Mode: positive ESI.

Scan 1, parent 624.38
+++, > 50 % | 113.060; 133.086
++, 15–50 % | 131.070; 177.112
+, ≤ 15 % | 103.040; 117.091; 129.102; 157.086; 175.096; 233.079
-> Low-mass fragments fit 157.086 C8H13O3+, 133.086 C6H13O3+, 131.070 C6H11O3+, 129.102 C6H13N2O+, 117.091 C6H13O2+, 113.060 C6H9O2+. RT = 2.6 min

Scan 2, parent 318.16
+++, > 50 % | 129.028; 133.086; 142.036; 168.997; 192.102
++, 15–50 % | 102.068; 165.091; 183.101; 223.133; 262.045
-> Unknown. RT = 2.7 min

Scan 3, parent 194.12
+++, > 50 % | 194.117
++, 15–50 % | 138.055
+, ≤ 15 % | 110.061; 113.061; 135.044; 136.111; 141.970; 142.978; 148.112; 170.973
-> Unknown. RT = 2.8 min

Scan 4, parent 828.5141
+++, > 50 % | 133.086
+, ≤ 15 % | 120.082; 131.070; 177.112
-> Low-mass fragments fit 133.086 C6H13O3+, 131.070 C6H11O3+. RT = 3.0 min

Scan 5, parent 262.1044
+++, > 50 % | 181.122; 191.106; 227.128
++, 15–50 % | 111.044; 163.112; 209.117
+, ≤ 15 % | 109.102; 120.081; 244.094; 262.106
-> Low-mass fragments fit 163.112 C11H15O+, 120.081 C8H10N+, 111.044 C6H7O2+, 109.102 C8H13+. RT = 3.0 min

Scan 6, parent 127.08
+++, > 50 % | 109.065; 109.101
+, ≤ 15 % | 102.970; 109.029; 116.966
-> No confident match or formula. RT = 3.1 min

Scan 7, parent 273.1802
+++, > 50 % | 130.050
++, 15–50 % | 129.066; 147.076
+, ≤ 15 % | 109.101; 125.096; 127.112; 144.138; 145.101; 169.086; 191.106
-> Low-mass fragments fit 147.076 C5H11N2O3+, 144.138 C8H18NO+, 130.050 C5H8NO3+, 129.066 C5H9N2O2+, 127.112 C8H15O+, 125.096 C8H13O+, 109.101 C8H13+. RT = 3.1 min

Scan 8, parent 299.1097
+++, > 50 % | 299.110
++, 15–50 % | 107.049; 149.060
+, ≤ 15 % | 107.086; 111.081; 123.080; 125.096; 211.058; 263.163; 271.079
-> Low-mass fragments fit 125.096 C8H13O+, 123.080 C8H11O+, 111.081 C7H11O+, 107.086 C8H11+, 107.049 C7H7O+. RT = 3.1 min

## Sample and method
Organisms in the study include: Homo sapiens, Felis catus
MS platform: qExactive
Sample: extract: 70% methanol swab extract; method: C18 reversed phase, positive mode, QExactive, data-dependent MS/MS
Project: Fermentation Festival Samples GNPS
Keywords: Fermentation
